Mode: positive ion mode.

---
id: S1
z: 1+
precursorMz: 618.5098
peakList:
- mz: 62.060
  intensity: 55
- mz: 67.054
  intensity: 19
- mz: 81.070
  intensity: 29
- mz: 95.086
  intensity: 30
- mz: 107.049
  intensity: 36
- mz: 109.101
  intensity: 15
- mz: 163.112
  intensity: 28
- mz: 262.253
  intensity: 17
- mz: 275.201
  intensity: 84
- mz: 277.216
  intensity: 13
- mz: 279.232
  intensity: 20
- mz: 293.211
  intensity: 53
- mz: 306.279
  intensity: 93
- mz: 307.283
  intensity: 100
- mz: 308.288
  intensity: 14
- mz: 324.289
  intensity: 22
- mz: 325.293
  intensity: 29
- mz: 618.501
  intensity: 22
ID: Best ion formula, uncertain: C38H68NO5+. This ion alone may not settle the call. Observed at 9.6 min.
Peaks: m/z 324.289 C20H38NO2+; m/z 306.279 C20H36NO+; m/z 293.211 C18H29O3+; m/z 279.232 C18H31O2+; m/z 277.216 C18H29O2+; m/z 275.201 C18H27O2+; m/z 262.253 C18H32N+; m/z 163.112 C11H15O+; m/z 109.101 C8H13+; m/z 107.049 C7H7O+; m/z 95.086 C7H11+; m/z 81.070 C6H9+; m/z 67.054 C5H7+; m/z 62.060 C2H8NO+

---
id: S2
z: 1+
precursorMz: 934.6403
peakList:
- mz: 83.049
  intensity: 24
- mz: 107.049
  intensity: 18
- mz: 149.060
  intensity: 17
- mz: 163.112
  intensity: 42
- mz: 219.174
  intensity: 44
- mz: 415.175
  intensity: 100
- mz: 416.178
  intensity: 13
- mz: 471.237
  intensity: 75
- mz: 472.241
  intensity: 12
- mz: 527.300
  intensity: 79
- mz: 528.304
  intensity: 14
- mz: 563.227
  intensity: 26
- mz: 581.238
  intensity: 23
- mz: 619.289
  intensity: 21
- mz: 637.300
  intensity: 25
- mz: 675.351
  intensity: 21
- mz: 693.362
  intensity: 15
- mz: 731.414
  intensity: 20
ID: [M+NH4]+ of C56H84O10, probably CC(C)(C)c1cc(CCC(=O)OCC(CO)(COC(=O)CCc2cc(C(C)(C)C)c(O)c(C(C)(C)C)c2)COC(=O)CCc2cc(C(C)(C)C)c(O)c(C(C)(C)C)c2)cc(C(C)(C)C)c1O. Observed at 9.6 min.
Candidates for C56H84O10 [M+NH4]+, with the chance of each: 75% CC(C)(C)c1cc(CCC(=O)OCC(CO)(COC(=O)CCc2cc(C(C)(C)C)c(O)c(C(C)(C)C)c2)COC(=O)CCc2cc(C(C)(C)C)c(O)c(C(C)(C)C)c2)cc(C(C)(C)C)c1O; 25% not listed
Peaks: m/z 693.362 C40H53O10+; m/z 637.300 C36H45O10+; m/z 581.238 C32H37O10+; m/z 527.300 C31H43O7+; m/z 471.237 C27H35O7+; m/z 415.175 C23H27O7+; m/z 219.174 C15H23O+; m/z 163.112 C11H15O+; m/z 149.060 C9H9O2+; m/z 107.049 C7H7O+ hydroxybenzyl; m/z 83.049 C5H7O+

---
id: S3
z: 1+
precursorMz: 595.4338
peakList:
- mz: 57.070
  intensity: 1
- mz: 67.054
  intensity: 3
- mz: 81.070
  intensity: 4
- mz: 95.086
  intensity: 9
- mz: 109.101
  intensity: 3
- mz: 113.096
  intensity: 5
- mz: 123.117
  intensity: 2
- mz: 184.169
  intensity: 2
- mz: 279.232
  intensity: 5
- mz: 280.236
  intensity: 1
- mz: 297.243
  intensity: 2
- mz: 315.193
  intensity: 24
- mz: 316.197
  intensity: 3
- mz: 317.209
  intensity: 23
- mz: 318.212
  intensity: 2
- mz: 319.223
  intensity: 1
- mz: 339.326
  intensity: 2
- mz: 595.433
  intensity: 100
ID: Best ion formula, uncertain: C36H60NaO5+. Observed at 9.6 min.
Candidates for C36H60O5 [M+Na]+, with the chance of each: 10% CCCCCC=CCC=CCCCCCCCC(=O)OOC(=O)C(=O)CCCCCCC=CCC=CCCCCC; 90% not listed
Peaks: m/z 595.433 precursor; m/z 339.326 C22H43O2+; m/z 317.209 C18H30NaO3+; m/z 315.193 C18H28NaO3+; m/z 297.243 C18H33O3+; m/z 279.232 C18H31O2+; m/z 123.117 C9H15+; m/z 113.096 C7H13O+; m/z 109.101 C8H13+; m/z 95.086 C7H11+; m/z 81.070 C6H9+; m/z 67.054 C5H7+; m/z 57.070 C4H9+

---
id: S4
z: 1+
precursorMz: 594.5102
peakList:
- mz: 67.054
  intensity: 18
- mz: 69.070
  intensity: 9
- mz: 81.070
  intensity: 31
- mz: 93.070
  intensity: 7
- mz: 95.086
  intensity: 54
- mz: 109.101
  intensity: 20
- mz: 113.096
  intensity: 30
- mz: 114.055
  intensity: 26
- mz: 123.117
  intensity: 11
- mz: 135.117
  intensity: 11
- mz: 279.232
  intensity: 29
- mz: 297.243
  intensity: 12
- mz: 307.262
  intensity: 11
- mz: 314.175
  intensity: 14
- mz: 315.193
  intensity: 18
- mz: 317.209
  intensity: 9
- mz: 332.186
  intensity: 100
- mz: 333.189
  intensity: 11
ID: Best ion formula, uncertain: C36H68NO5+. This scan alone may not settle the call. Observed at 9.6 min.
Peaks: m/z 297.243 C18H33O3+; m/z 279.232 C18H31O2+; m/z 135.117 C10H15+; m/z 123.117 C9H15+; m/z 113.096 C7H13O+; m/z 109.101 C8H13+; m/z 95.086 C7H11+; m/z 93.070 C7H9+; m/z 81.070 C6H9+; m/z 69.070 C5H9+; m/z 67.054 C5H7+

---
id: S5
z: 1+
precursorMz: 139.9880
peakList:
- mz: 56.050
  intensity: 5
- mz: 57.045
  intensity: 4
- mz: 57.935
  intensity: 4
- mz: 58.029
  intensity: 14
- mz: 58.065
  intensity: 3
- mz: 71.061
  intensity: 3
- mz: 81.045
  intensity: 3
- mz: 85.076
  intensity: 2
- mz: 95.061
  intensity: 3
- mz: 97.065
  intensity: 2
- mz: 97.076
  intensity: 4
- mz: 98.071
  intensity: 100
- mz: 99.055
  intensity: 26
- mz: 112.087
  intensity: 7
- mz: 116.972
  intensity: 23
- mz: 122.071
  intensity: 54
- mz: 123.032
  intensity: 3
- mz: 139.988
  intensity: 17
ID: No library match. No formula scored well. Observed at 9.6 min.

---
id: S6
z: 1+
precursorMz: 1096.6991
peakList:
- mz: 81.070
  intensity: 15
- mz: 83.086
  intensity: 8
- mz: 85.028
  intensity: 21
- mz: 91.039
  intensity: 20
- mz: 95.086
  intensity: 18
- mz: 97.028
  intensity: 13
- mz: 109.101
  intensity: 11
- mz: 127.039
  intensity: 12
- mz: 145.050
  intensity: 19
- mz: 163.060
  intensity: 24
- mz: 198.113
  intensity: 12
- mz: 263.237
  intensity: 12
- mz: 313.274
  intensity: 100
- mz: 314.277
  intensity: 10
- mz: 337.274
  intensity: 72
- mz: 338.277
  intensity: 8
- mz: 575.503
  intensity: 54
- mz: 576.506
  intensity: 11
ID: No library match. No formula scored well. Low-mass fragments fit 163.060 C6H11O5+, 145.050 C6H9O4+, 127.039 C6H7O3+, 109.101 C8H13+, 97.028 C5H5O2+, 95.086 C7H11+, 91.039 C3H7O3+, 85.028 C4H5O2+, 83.086 C6H11+, 81.070 C6H9+. Often a marker: 163.060 (hexose oxonium); isomers are possible. Observed at 9.7 min.

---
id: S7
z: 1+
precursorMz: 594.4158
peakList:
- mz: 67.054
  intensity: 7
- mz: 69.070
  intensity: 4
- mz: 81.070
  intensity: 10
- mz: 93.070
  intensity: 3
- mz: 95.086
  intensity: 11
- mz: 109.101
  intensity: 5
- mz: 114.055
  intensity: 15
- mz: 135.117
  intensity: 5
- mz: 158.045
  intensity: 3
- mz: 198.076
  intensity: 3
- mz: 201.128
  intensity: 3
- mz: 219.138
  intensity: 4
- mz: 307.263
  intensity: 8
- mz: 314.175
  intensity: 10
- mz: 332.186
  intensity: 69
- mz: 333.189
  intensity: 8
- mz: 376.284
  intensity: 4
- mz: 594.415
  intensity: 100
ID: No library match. Candidate ion formulas, none certain: C37H56NO5+ (score 0.82, explains 95%). If C37H56NO5+: peaks explained: 376.284 C23H38NO3+, 332.186 C19H26NO4+, 314.175 C19H24NO3+, 307.263 C20H35O2+, 219.138 C14H19O2+, 201.128 C14H17O+, 198.076 C9H12NO4+, 158.045 C6H8NO4+, 135.117 C10H15+, 109.101 C8H13+, 95.086 C7H11+, 93.070 C7H9+, 81.070 C6H9+, 69.070 C5H9+, 67.054 C5H7+. Observed at 9.7 min.

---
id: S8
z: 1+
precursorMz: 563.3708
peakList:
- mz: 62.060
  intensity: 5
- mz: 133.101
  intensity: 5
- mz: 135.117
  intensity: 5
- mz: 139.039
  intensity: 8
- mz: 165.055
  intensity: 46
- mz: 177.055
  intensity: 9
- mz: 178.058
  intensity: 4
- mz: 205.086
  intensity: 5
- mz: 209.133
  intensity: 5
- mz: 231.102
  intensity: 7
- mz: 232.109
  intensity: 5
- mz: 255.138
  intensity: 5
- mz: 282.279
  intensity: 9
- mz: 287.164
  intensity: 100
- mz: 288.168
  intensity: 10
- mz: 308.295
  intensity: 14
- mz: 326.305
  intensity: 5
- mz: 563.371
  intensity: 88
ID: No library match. Candidate ion formulas, none certain: C31H51N2O7+ (score 0.13, explains 97%). Low-mass fragments fit 139.039 C7H7O3+, 133.101 C10H13+. Observed at 9.7 min.

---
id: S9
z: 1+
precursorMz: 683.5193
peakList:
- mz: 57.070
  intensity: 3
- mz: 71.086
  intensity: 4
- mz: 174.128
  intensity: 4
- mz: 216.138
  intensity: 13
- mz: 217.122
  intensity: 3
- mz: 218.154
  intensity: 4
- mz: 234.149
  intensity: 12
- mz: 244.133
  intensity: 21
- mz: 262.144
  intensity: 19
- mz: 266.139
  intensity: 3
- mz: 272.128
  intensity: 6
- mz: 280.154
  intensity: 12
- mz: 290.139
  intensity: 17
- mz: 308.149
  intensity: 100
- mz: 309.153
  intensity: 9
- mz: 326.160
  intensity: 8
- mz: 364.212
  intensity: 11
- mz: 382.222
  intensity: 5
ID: Best ion formula, uncertain: C38H71N2O8+. Observed at 9.7 min.
Peaks: m/z 382.222 C20H32NO6+; m/z 364.212 C20H30NO5+; m/z 326.160 C16H24NO6+; m/z 308.149 C16H22NO5+; m/z 290.139 C16H20NO4+; m/z 280.154 C15H22NO4+; m/z 272.128 C16H18NO3+; m/z 262.144 C15H20NO3+; m/z 244.133 C15H18NO2+; m/z 234.149 C14H20NO2+; m/z 218.154 C14H20NO+; m/z 216.138 C14H18NO+; m/z 71.086 C5H11+

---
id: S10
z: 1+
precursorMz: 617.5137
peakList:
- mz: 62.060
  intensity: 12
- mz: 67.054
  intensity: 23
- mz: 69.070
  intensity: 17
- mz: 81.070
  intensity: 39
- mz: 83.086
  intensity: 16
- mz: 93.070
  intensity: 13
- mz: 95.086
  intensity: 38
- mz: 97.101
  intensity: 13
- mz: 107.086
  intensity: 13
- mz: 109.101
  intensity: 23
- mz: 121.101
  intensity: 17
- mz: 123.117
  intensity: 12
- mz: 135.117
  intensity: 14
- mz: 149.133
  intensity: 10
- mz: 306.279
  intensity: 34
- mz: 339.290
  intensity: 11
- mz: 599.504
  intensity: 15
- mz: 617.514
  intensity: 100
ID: Best ion formula, uncertain: C39H69O5+. Observed at 9.7 min.
Peaks: m/z 617.514 precursor; m/z 599.504 C39H67O4+ (H2O lost); m/z 339.290 C21H39O3+; m/z 149.133 C11H17+; m/z 135.117 C10H15+; m/z 123.117 C9H15+; m/z 121.101 C9H13+; m/z 109.101 C8H13+; m/z 107.086 C8H11+; m/z 97.101 C7H13+; m/z 95.086 C7H11+; m/z 93.070 C7H9+; m/z 83.086 C6H11+; m/z 81.070 C6H9+; m/z 69.070 C5H9+; m/z 67.054 C5H7+

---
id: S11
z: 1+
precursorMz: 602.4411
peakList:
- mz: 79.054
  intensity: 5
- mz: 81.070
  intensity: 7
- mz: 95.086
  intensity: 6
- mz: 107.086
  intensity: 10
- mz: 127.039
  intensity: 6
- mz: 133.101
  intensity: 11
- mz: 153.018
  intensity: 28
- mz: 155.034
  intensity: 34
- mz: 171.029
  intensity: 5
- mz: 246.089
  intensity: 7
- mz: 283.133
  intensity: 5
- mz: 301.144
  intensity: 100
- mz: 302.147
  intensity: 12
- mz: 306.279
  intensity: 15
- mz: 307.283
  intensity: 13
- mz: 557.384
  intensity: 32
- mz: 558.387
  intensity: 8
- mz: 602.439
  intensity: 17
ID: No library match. Candidate ion formulas, none certain: C36H60NO6+ (score 0.66, explains 86%). If C36H60NO6+: assigned ions: 557.384 C34H53O6+, 306.279 C20H36NO+, 301.144 C18H21O4+, 283.133 C18H19O3+, 171.029 C7H7O5+, 155.034 C7H7O4+, 153.018 C7H5O4+, 133.101 C10H13+, 127.039 C6H7O3+, 107.086 C8H11+, 95.086 C7H11+, 81.070 C6H9+, 79.054 C6H7+. Losses from the precursor: C2H7N to 557.384. Observed at 9.7 min.

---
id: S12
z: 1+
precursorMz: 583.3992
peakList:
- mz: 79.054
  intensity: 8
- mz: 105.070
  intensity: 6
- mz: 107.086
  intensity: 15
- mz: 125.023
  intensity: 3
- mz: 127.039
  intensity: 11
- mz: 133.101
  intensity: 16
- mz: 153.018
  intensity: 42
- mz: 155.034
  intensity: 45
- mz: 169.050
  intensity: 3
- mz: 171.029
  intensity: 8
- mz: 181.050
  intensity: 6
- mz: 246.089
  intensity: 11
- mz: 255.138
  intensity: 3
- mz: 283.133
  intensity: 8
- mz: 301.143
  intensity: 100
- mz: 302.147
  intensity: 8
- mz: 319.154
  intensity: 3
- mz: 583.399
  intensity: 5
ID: Likely formula C36H54O6 ([M+H]+, ion C36H55O6+). Observed at 9.8 min.
Peaks: m/z 583.399 precursor; m/z 301.143 C18H21O4+; m/z 283.133 C18H19O3+; m/z 246.089 C14H14O4+•; m/z 181.050 C9H9O4+; m/z 171.029 C7H7O5+; m/z 155.034 C7H7O4+; m/z 153.018 C7H5O4+; m/z 133.101 C10H13+; m/z 127.039 C6H7O3+; m/z 107.086 C8H11+; m/z 105.070 C8H9+; m/z 79.054 C6H7+

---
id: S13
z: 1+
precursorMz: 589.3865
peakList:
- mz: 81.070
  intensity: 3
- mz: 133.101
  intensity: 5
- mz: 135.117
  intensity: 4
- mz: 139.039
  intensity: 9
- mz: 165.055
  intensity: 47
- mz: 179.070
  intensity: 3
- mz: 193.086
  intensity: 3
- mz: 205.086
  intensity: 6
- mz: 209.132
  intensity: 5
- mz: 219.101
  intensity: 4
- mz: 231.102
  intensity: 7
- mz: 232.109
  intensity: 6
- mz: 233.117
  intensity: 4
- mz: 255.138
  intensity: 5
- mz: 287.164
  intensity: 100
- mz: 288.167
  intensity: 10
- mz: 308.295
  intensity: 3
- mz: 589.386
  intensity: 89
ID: Likely formula C36H54O5 ([M+Na]+, ion C36H54NaO5+). This ion alone may not settle the call. Observed at 9.8 min.
Peaks: m/z 589.386 precursor; m/z 287.164 C18H23O3+; m/z 255.138 C17H19O2+; m/z 231.102 C14H15O3+; m/z 219.101 C13H15O3+; m/z 209.132 C16H17+; m/z 205.086 C12H13O3+; m/z 165.055 C9H9O3+; m/z 139.039 C7H7O3+; m/z 135.117 C10H15+; m/z 133.101 C10H13+

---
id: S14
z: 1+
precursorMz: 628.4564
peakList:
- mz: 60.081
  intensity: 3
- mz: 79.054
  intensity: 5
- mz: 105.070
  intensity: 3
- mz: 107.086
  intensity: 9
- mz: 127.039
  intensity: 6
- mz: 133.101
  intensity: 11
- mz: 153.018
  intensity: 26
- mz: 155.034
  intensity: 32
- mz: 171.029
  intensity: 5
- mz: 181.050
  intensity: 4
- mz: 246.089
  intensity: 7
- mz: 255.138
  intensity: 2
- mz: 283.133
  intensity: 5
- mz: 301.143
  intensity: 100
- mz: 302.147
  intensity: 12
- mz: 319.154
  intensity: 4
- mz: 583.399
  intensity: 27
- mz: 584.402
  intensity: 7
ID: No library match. Candidate ion formulas, none certain: C38H62NO6+ (score 0.64, explains 90%). If C38H62NO6+: fragment formulas: 583.399 C36H55O6+, 301.143 C18H21O4+, 283.133 C18H19O3+, 171.029 C7H7O5+, 155.034 C7H7O4+, 153.018 C7H5O4+, 133.101 C10H13+, 127.039 C6H7O3+, 107.086 C8H11+, 79.054 C6H7+. Losses from the precursor: C2H7N to 583.399. Observed at 9.8 min.

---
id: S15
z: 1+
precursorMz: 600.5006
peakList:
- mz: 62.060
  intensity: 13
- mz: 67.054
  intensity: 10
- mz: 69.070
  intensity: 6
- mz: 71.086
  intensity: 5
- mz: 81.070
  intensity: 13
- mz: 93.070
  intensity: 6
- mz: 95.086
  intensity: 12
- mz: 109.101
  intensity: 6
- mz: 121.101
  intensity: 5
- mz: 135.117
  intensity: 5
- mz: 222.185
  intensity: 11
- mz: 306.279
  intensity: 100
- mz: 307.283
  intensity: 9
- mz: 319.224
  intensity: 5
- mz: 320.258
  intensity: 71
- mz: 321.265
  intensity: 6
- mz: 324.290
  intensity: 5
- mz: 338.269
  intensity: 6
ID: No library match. Candidate ion formulas, none certain: C38H66NO4+ (score 0.15, explains 88%). Low-mass fragments fit 135.117 C10H15+, 121.101 C9H13+, 109.101 C8H13+, 95.086 C7H11+, 93.070 C7H9+, 81.070 C6H9+, 69.070 C5H9+, 67.054 C5H7+, 62.060 C2H8NO+. Observed at 9.8 min.

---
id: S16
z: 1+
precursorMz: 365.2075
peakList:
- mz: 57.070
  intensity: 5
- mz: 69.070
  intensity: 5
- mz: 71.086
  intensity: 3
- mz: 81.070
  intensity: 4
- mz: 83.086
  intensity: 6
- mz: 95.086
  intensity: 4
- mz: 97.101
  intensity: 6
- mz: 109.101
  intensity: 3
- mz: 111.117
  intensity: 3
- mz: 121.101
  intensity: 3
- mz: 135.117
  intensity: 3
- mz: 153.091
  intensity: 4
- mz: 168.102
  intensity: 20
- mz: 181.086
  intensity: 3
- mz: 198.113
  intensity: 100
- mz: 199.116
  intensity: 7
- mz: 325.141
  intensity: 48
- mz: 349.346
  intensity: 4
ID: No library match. No formula scored well. Low-mass fragments fit 97.101 C7H13+, 83.086 C6H11+, 69.070 C5H9+. Observed at 9.8 min.

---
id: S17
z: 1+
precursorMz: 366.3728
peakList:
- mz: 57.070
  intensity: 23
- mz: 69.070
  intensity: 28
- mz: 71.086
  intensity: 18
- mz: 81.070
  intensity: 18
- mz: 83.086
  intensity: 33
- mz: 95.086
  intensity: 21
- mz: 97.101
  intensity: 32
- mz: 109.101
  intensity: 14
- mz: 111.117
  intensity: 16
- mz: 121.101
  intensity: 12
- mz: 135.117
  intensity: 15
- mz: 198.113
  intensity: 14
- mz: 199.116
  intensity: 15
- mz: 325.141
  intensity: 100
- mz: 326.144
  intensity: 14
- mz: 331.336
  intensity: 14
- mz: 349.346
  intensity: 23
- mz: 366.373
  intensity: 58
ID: The ion is C24H48NO+. Class: Fatty Acyls. Observed at 9.8 min.
Peaks: m/z 366.373 precursor; m/z 349.346 C24H45O+ (NH3 lost); m/z 331.336 C24H43+ (H2O + NH3 lost); m/z 135.117 C10H15+; m/z 121.101 C9H13+; m/z 111.117 C8H15+; m/z 109.101 C8H13+; m/z 97.101 C7H13+; m/z 95.086 C7H11+; m/z 83.086 C6H11+; m/z 81.070 C6H9+; m/z 71.086 C5H11+; m/z 69.070 C5H9+; m/z 57.070 C4H9+

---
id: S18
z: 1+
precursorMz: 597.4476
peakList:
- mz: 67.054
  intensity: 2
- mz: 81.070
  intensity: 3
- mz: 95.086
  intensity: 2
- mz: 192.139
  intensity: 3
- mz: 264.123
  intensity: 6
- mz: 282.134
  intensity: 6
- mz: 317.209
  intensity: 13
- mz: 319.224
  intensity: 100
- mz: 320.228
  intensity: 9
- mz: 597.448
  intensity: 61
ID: Best ion formula, uncertain: C36H62NaO5+. Observed at 9.8 min.
Peaks: m/z 597.448 precursor; m/z 319.224 C18H32NaO3+; m/z 317.209 C18H30NaO3+

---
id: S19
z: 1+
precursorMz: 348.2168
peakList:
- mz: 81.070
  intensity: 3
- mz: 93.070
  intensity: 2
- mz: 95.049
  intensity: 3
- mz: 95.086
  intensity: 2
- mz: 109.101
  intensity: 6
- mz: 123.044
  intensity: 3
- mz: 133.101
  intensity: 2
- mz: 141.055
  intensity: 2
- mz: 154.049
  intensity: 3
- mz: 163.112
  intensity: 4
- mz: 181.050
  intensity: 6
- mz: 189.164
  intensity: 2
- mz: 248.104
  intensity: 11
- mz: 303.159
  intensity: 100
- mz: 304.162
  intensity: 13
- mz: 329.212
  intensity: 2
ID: Best ion formula, uncertain: C20H30NO4+. Observed at 9.8 min.
Peaks: m/z 303.159 C18H23O4+ (C2H7N lost); m/z 248.104 C14H16O4+•; m/z 181.050 C9H9O4+; m/z 163.112 C11H15O+; m/z 109.101 C8H13+

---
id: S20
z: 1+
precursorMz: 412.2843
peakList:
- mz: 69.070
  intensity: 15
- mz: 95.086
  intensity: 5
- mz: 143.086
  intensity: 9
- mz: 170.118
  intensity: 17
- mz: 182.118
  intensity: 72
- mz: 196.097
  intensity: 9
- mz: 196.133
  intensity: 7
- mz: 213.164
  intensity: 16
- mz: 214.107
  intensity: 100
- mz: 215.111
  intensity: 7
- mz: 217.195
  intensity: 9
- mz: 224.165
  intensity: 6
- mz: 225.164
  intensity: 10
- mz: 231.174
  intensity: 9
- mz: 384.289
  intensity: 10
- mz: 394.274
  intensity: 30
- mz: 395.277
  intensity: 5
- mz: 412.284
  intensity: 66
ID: The ion is C26H38NO3+. Class: Prenol lipids. Observed at 9.8 min.
Peaks: m/z 412.284 precursor; m/z 394.274 C26H36NO2+ (H2O lost); m/z 384.289 C25H38NO2+ (CO lost); m/z 231.174 C16H23O+; m/z 225.164 C17H21+; m/z 224.165 C13H22NO2+; m/z 217.195 C16H25+; m/z 213.164 C16H21+; m/z 196.133 C11H18NO2+; m/z 196.097 C10H14NO3+; m/z 182.118 C10H16NO2+; m/z 170.118 C9H16NO2+; m/z 143.086 C11H11+; m/z 95.086 C7H11+; m/z 69.070 C5H9+

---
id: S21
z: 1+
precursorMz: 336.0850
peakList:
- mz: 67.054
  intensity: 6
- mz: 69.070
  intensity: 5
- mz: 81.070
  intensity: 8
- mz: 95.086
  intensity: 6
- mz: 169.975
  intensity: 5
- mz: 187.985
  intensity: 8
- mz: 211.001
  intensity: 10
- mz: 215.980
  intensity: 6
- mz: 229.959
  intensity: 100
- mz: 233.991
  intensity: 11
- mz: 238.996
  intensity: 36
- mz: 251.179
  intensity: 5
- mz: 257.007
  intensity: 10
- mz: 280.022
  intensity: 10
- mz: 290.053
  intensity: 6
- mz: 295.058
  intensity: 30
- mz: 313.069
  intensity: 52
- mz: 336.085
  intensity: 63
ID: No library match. No formula scored well. Losses from the precursor: C4H8 to 280.022. Low-mass fragments fit 95.086 C7H11+, 81.070 C6H9+, 67.054 C5H7+. Observed at 9.9 min.

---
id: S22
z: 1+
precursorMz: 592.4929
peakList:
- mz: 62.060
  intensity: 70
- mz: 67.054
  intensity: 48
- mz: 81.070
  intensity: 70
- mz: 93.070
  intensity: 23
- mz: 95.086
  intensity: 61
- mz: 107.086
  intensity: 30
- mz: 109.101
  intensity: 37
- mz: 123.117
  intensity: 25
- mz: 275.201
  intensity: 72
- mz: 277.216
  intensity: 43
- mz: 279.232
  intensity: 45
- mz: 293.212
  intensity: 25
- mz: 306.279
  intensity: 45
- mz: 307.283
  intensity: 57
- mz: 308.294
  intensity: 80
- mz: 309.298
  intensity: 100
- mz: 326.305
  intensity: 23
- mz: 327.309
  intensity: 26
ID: Best ion formula, uncertain: C36H66NO5+. This scan alone may not settle the call. Observed at 9.9 min.
Peaks: m/z 326.305 C20H40NO2+; m/z 308.294 C20H38NO+; m/z 306.279 C20H36NO+; m/z 293.212 C18H29O3+; m/z 279.232 C18H31O2+; m/z 277.216 C18H29O2+; m/z 275.201 C18H27O2+; m/z 123.117 C9H15+; m/z 109.101 C8H13+; m/z 107.086 C8H11+; m/z 95.086 C7H11+; m/z 93.070 C7H9+; m/z 81.070 C6H9+; m/z 67.054 C5H7+

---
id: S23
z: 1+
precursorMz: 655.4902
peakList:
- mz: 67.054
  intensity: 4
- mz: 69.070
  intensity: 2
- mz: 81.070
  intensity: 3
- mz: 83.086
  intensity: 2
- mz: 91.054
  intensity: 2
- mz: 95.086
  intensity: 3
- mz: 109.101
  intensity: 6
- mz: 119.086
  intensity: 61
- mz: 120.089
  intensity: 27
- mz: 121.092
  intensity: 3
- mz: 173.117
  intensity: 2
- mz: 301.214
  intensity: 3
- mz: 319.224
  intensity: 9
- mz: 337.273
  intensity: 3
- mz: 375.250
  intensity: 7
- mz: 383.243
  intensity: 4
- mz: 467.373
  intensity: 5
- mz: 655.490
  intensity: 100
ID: Best ion formula, uncertain: C39H68NaO6+. Observed at 9.9 min.
Peaks: m/z 655.490 precursor; m/z 467.373 C28H51O5+; m/z 383.243 C21H35O6+; m/z 375.250 C21H36NaO4+; m/z 337.273 C21H37O3+; m/z 319.224 C18H32NaO3+; m/z 301.214 C18H30NaO2+; m/z 119.086 C9H11+; m/z 109.101 C8H13+; m/z 95.086 C7H11+; m/z 81.070 C6H9+; m/z 67.054 C5H7+

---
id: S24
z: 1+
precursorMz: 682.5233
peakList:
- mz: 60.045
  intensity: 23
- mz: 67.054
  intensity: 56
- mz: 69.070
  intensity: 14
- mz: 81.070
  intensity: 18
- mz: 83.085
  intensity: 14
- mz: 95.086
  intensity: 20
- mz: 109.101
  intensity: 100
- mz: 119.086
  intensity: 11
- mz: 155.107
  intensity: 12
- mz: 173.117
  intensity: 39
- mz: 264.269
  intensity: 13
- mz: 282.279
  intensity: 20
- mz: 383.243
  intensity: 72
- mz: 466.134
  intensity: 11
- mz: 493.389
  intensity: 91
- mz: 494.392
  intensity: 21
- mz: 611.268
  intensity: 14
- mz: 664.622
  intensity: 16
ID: Best ion formula, uncertain: C39H72NO8+. Observed at 9.9 min.
Peaks: m/z 493.389 C30H53O5+; m/z 383.243 C21H35O6+; m/z 282.279 C18H36NO+; m/z 264.269 C18H34N+; m/z 173.117 C9H17O3+; m/z 155.107 C9H15O2+; m/z 119.086 C9H11+; m/z 109.101 C8H13+; m/z 95.086 C7H11+; m/z 83.085 C6H11+; m/z 81.070 C6H9+; m/z 69.070 C5H9+; m/z 67.054 C5H7+

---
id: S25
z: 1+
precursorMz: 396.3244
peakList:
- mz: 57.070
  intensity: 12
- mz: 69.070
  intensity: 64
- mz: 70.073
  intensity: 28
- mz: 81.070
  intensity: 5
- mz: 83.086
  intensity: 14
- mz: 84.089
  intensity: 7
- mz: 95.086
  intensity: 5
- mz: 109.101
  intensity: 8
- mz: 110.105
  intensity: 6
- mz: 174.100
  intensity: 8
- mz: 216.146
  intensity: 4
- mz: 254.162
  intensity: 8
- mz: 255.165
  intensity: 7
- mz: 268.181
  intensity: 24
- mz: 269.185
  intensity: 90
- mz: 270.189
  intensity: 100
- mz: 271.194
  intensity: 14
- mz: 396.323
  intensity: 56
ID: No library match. No formula scored well. Low-mass fragments fit 109.101 C8H13+, 95.086 C7H11+, 83.086 C6H11+, 81.070 C6H9+, 69.070 C5H9+, 57.070 C4H9+. Observed at 9.9 min.

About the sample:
Source: Alternaria
MS platform: Q Exactive
Extract: ethyl acetate
Method: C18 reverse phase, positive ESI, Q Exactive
Time: 3 weeks
Material: fungal culture extract
Study: Chemical and Genetic Fungal Diversity
